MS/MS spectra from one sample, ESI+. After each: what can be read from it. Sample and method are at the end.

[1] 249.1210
249.122	1000 = C11H18N2NaO3+ precursor
166.048	918 = C6H9NNaO3+ (loss of C5H9N)
59.050	409 = C3H7O+
147.053	360 = C6H8N2NaO+
161.096	113 = C11H13O+ (loss of H5N2NaO2)
224.928	107
226.954	88
167.051	74
124.087	55
247.136	50
87.044	50 = C4H7O2+
203.938	46
226.923	45
233.151	45
193.083	44 = C9H14NaO3+ (loss of C2H4N2)
73.029	39 = C3H5O2+
117.091	37
155.975	36
Interpretation: Ion formula probably C11H18N2NaO3+. RT = 2.4 min.
Ranked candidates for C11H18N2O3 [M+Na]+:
pentobarbital, CCCC(C)C1(CC)C(=O)NC(=O)NC1=O 7%
Amobarbital, CCC1(CCC(C)C)C(=O)N=C(O)NC1=O 3%
not listed 90%

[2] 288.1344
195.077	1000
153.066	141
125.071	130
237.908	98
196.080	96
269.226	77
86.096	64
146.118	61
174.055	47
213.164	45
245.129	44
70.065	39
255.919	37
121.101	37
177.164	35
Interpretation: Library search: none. Candidate ion formulas, none certain: C15H18N3O3+ (score 0.55, explains 63%). If right, neutral C15H17N3O3, [M+H]+. If C15H18N3O3+: main product ions: 245.129 C14H17N2O2+, 195.077 C9H11N2O3+, 174.055 C10H8NO2+, 153.066 C7H9N2O2+, 125.071 C6H9N2O+, 86.096 C5H12N+. RT = 2.5 min

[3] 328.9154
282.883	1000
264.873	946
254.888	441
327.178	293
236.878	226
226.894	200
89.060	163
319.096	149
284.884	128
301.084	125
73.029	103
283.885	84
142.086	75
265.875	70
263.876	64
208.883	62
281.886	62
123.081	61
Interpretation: Reads as inorganic or metal-containing ion. RT = 2.5 min

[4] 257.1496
86.096	1000 = C5H12N+
146.118	562 = C7H16NO2+
197.129	396 = C10H17N2O2+ (loss of C2H4O2)
84.044	253 = C4H6NO+
140.068	114
123.081	72 = C8H11O+
155.975	66
231.112	59
95.085	57 = C7H11+
101.060	56 = C5H9O2+
111.081	53 = C7H11O+
113.059	52 = C6H9O2+
113.071	51 = C5H9N2O+
215.036	51
141.065	51 = C6H9N2O2+
193.121	49
113.964	49
129.066	47 = C5H9N2O2+
Interpretation: C12H21N2O4+; most likely C12H20N2O4 as [M+H]+. No structure assigned. Likely class: Carboxylic acids and derivatives. RT = 2.5 min

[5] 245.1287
245.128	1000 = C14H17N2O2+ precursor
70.065	950 = C4H8N+
120.081	832 = C8H10N+
125.096	556 = C8H13O+
189.112	440
97.101	366 = C7H13+
217.134	188 = C13H17N2O+ (loss of CO)
215.118	163 = C13H15N2O+ (loss of CH2O)
227.128	152
187.123	135 = C12H15N2+ (loss of C2H2O2)
98.060	110 = C5H8NO+
171.101	94
83.086	86 = C6H11+
107.086	84 = C8H11+
154.074	79
57.034	69 = C3H5O+
121.084	67
216.121	60
Interpretation: Likely cyclo(L-Phe-D-Pro), O=C1NC(Cc2ccccc2)C(=O)N2CCCC12 or a close isomer (C14H16N2O2, [M+H]+). RT = 2.6 min.
Ranked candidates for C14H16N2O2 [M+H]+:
cyclo(L-Phe-D-Pro), O=C1NC(Cc2ccccc2)C(=O)N2CCCC12 48%
O=C1NC(=O)C(Cc2ccccc2)N2CCCC12 3%
not listed 49%

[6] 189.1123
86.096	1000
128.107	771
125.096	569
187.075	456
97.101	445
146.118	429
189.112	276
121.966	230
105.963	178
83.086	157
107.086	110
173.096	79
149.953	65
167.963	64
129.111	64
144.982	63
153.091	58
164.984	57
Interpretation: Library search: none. No confident formula. Neutral losses: CH2O2 + H2O to 125.096. Low-mass fragments fit 128.107 C7H14NO+, 125.096 C8H13O+, 97.101 C7H13+, 86.096 C5H12N+, 83.086 C6H11+. Often a marker: 86.096 (leucine or isoleucine immonium); isomers are possible. RT = 2.8 min

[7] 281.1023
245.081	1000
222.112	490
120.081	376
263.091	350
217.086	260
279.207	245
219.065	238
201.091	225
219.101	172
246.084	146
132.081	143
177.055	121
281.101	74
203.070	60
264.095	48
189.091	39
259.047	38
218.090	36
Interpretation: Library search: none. No confident formula. Neutral losses: H2O to 263.091, 2 H2O to 245.081, CH2O2 + H2O to 217.086. Low-mass fragments fit 132.081 C9H10N+, 120.081 C8H10N+. Often a marker: 120.081 (phenylalanine immonium); isomers are possible. RT = 2.9 min

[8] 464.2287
188.055	1000 = C7H10NO5+
241.159	605 = C17H21O+
74.060	559 = C3H8NO+
152.034	534 = C7H6NO3+
144.066	473 = C6H10NO3+
170.045	435 = C7H8NO4+
259.169	435 = C17H23O2+
161.133	435
100.039	402 = C4H6NO2+
159.117	393
257.155	327 = C17H21O2+
173.133	325 = C13H17+
126.019	319 = C5H4NO3+
446.222	317
201.127	300 = C14H17O+
102.055	299 = C4H8NO2+
105.070	296 = C8H9+
123.080	279 = C8H11O+
Interpretation: C24H34NO8+; most likely C24H33NO8 as [M+H]+. No structure assigned. RT = 2.9 min

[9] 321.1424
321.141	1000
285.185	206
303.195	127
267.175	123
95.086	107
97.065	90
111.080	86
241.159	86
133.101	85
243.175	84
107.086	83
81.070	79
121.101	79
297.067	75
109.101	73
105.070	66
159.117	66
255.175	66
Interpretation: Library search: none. No confident formula. Low-mass fragments fit 133.101 C10H13+, 121.101 C9H13+, 111.080 C7H11O+, 109.101 C8H13+, 107.086 C8H11+, 105.070 C8H9+, 97.065 C6H9O+, 95.086 C7H11+, 81.070 C6H9+. RT = 2.9 min

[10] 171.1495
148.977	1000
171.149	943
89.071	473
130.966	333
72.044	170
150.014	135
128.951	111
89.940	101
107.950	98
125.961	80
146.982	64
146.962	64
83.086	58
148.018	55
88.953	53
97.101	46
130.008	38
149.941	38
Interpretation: Ion formula probably C9H19N2O+. Much of the strong signal is not assigned to this ion. RT = 2.9 min

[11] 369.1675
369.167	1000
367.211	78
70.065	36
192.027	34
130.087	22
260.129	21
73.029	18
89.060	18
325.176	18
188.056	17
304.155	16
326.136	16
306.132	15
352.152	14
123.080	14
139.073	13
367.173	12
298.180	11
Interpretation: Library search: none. No confident formula. Low-mass fragments fit 130.087 C6H12NO2+, 123.080 C8H11O+, 89.060 C4H9O2+, 73.029 C3H5O2+, 70.065 C4H8N+. Often a marker: 89.060 (polyethylene glycol unit), 70.065 (proline immonium); isomers are possible. RT = 2.9 min

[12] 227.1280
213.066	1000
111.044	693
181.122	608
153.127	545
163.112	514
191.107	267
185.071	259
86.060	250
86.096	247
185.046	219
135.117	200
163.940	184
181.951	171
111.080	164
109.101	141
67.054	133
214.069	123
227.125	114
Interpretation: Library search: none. No confident formula. Neutral losses: 2 H2O to 191.107, CH2O2 to 181.122, CH2O2 + H2O to 163.112, C2H2O3 to 153.127. Low-mass fragments fit 163.112 C11H15O+, 153.127 C10H17O+, 135.117 C10H15+, 111.080 C7H11O+, 111.044 C6H7O2+, 109.101 C8H13+, 86.096 C5H12N+, 67.054 C5H7+. Often a marker: 86.096 (leucine or isoleucine immonium); isomers are possible. RT = 3.0 min

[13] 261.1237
86.060	1000 = C4H8NO+
227.128	355
191.107	344 = C12H15O2+ (loss of C2H2N2O)
148.076	317 = C9H10NO+
120.081	306 = C8H10N+
181.122	206
209.117	131
163.112	104 = C11H15O+ (loss of C3H2N2O2)
111.044	74 = C6H7O2+
109.101	53 = C8H13+
87.063	39
131.049	30
Interpretation: Tentatively cyclo(-L-Phe-D-6-Hyp), O=C1C(Cc2ccccc2)N=C(O)C2(O)CCCN12 or a related isomer (C14H16N2O3, [M+H]+). RT = 3.0 min.
Ranked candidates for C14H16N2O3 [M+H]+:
cyclo(-L-Phe-D-6-Hyp), O=C1C(Cc2ccccc2)N=C(O)C2(O)CCCN12 35%
cyclo(Phe-4-Hyp), O=C1C(Cc2ccccc2)N=C(O)C2CC(O)CN12 33%
3S-hydroxylcyclo(S-Pro-S-Phe), O=C1NC(Cc2ccccc2)C(=O)N2C(O)CCC12 3%
not listed 29%

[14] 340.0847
299.058	1000 = C16H12ClN2O2+ (loss of C2H3N)
317.068	402
273.078	221 = C15H14ClN2O+ (loss of C3HNO)
271.062	180
70.065	162 = C4H8N+
300.061	149
281.047	123 = C16H10ClN2O+ (loss of C2H5NO)
131.070	97
183.114	87
59.050	81 = C3H7O+
83.086	79
123.081	76 = C8H11O+
139.074	74
210.038	73
97.065	72 = C6H9O+
81.070	68 = C6H9+
318.071	62
296.126	62
Interpretation: Ion formula probably C18H15ClN3O2+. RT = 3.1 min

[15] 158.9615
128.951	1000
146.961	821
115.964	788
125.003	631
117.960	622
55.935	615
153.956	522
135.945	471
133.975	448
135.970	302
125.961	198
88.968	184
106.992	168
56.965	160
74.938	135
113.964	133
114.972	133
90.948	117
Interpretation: Reads as inorganic or metal-containing ion. RT = 3.1 min

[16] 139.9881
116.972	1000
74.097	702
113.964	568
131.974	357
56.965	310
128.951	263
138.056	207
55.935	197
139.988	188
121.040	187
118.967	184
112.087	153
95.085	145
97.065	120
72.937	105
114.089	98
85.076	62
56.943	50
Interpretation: Reads as inorganic or metal-containing ion. RT = 3.1 min

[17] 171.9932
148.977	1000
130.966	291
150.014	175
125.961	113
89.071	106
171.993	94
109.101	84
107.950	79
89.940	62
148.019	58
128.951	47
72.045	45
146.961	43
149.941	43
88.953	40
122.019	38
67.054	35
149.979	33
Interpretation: Reads as inorganic or metal-containing ion. RT = 3.2 min

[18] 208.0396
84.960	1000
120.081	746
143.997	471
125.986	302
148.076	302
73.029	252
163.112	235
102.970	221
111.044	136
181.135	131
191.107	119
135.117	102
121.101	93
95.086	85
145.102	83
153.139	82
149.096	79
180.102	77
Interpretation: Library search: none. No confident formula. Low-mass fragments fit 73.029 C3H5O2+. RT = 3.2 min

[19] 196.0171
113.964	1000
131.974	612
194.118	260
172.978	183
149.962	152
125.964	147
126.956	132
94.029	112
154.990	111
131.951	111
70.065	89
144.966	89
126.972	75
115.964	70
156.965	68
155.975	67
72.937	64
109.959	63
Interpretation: Reads as inorganic or metal-containing ion. RT = 3.2 min

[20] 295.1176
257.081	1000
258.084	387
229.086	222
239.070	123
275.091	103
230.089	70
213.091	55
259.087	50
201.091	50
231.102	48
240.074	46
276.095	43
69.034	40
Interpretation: C15H19O6+; most likely C15H18O6 as [M+H]+. No structure assigned. RT = 3.2 min

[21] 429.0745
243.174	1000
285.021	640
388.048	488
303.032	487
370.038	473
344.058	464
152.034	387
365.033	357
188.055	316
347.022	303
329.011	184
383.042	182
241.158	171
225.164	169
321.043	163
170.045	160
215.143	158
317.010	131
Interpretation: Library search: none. No confident formula. Low-mass fragments fit 170.045 C7H8NO4+. RT = 3.3 min

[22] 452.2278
434.218	1000 = C23H32NO7+ (loss of H2O)
420.202	782 = C22H30NO7+ (loss of CH4O)
390.193	425
215.143	231 = C15H19O+
435.220	228
376.175	220 = C20H26NO6+ (loss of C3H8O2)
408.178	217 = C21H28O8+•
210.037	202
421.206	198
152.034	192 = C7H6NO3+
188.055	186 = C7H10NO5+
213.128	163 = C15H17O+
161.133	155
283.167	120
410.196	119
209.129	106
391.193	103
105.070	103 = C8H9+
Interpretation: C23H34NO8+; most likely C23H33NO8 as [M+H]+. No structure assigned. RT = 3.3 min

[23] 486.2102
486.210	1000 = C24H33NNaO8+ precursor
442.183	348 = C22H29NNaO7+ (loss of C2H4O)
412.173	248 = C21H27NNaO6+ (loss of C3H6O2)
443.187	81
368.147	75 = C19H23NNaO5+
413.177	49
444.198	37
424.172	33
468.199	29 = C24H31NNaO7+ (loss of H2O)
470.215	20
454.182	18
369.149	16
484.193	12
Interpretation: C24H33NNaO8+; most likely C24H33NO8 as [M+Na]+. No structure assigned. RT = 3.4 min

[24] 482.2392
482.237	1000 = C24H36NO9+ precursor
188.056	599 = C7H10NO5+
161.133	569
420.202	498 = C22H30NO7+ (loss of C2H6O2)
105.070	473 = C8H9+
162.140	388 = C12H18+•
201.063	360 = C8H11NO5+•
170.045	344 = C7H8NO4+
376.175	332 = C20H26NO6+
159.117	324
152.034	302 = C7H6NO3+
215.143	279 = C15H19O+
102.055	266 = C4H8NO2+
173.132	253 = C13H17+
203.143	242 = C14H19O+
438.209	232
144.065	230 = C6H10NO3+
185.133	226 = C14H17+
Interpretation: Ion formula probably C24H36NO9+. Another ion of the same compound would help confirm this. RT = 3.4 min

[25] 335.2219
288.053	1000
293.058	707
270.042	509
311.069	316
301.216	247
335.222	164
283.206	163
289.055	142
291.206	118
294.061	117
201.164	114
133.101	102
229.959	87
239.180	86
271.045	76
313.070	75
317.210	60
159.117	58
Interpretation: Ion formula probably C20H31O4+. Much of the strong signal is not assigned to this ion. RT = 3.4 min

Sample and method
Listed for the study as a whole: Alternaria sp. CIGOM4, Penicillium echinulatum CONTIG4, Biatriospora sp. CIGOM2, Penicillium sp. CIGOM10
Acquired on: Q Exactive Plus
This injection: extract: methanol-chloroform 1:1, defatted with hexane; material: fungal solid rice culture extract
Title: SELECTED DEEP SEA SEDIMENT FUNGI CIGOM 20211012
